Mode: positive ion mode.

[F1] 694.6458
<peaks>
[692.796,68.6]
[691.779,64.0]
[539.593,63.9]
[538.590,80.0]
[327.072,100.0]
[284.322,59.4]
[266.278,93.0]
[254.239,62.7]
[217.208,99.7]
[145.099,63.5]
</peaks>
Ion formula probably C47H84NO2+. A better scan would help confirm this. Some main peaks are unassigned, so the spectrum may be mixed. It comes off at 728 s. Collision energy 53.

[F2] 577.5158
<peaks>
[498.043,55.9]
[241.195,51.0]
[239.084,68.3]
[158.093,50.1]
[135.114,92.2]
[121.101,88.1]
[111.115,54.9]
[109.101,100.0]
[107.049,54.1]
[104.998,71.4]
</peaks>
Ion formula probably C37H69O4+. It comes off at 729 s. Collision energy 44.

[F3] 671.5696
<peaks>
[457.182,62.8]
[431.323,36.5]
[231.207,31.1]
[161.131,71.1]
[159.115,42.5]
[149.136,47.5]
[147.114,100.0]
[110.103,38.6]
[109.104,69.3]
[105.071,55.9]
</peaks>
The ion is C45H76NaO2+. This ion alone may not settle the call. Some main peaks are unassigned, so the spectrum may be mixed. It comes off at 729 s. Collision energy 51.

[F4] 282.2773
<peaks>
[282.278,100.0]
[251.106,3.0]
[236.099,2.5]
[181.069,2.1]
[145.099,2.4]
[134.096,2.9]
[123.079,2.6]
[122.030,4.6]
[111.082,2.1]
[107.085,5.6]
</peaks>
The ion is C18H36NO+. Possibly formed in the source. It comes off at 734 s. Collision energy 20.

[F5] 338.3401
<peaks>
[149.131,49.8] (C11H17+ (C11H27NO lost))
[135.118,53.0]
[128.106,64.0] (C7H14NO+)
[125.131,77.9] (C9H17+)
[123.115,44.1] (C9H15+)
[121.099,100.0]
[114.089,60.3]
[109.099,58.8]
[107.085,75.5] (C8H11+)
[100.075,90.9] (C5H10NO+)
</peaks>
The ion is C22H44NO+. Class: Fatty Acyls. A better scan would help confirm this. Estimated probability 0.98. It comes off at 736 s. Collision energy 24.6.

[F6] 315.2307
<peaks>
[315.228,5.8] (precursor)
[273.216,4.0]
[255.211,4.5]
[239.176,4.7]
[183.113,4.5]
[157.101,3.9]
[133.100,5.0] (C10H13+ (C11H18O2 lost))
[123.079,11.8] (C8H11O+ (C13H20O lost))
[109.101,5.1] (C8H13+)
[109.064,100.0] (C7H9O+)
</peaks>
Likely formula C21H30O2 ([M+H]+, ion C21H31O2+). A better scan would help confirm this. Estimated probability 0.70. It comes off at 736 s. Collision energy 23.

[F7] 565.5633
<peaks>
[475.280,1.6]
[311.313,12.3]
[310.308,100.0] (C20H40NO+)
[310.257,1.5]
[309.325,9.9] (C20H41N2+)
[283.280,5.4]
[282.277,78.6] (C18H36NO+)
[281.292,10.8] (C18H37N2+)
[191.106,1.7]
[111.117,1.8]
</peaks>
[M+H]+ of C36H72N2O2; probably N-[2-(hexadecanoylamino)ethyl]octadecanamide, CCCCCCCCCCCCCCCCCC(=O)NCCNC(=O)CCCCCCCCCCCCCCC or a near isomer. Class: Fatty Acyls. Estimated probability 0.73. It comes off at 736 s. Collision energy 43.
Candidates for C36H72N2O2 [M+H]+, with the chance of each: N-[2-(hexadecanoylamino)ethyl]octadecanamide, CCCCCCCCCCCCCCCCCC(=O)NCCNC(=O)CCCCCCCCCCCCCCC (0.73); not listed (0.27)

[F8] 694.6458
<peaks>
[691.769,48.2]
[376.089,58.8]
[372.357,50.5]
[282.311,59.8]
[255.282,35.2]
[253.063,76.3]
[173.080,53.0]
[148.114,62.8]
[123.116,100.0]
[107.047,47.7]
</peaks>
Ion formula probably C47H84NO2+. A better scan would help confirm this. Some main peaks are unassigned, so the spectrum may be mixed. It comes off at 738 s. Collision energy 53.

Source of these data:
Sample origin: Homo sapiens
Instrument: Agilent 6550 QTOF
Method: RPLC positive mode
Clinical group: unexplained infertility
Material: follicular fluid
Sample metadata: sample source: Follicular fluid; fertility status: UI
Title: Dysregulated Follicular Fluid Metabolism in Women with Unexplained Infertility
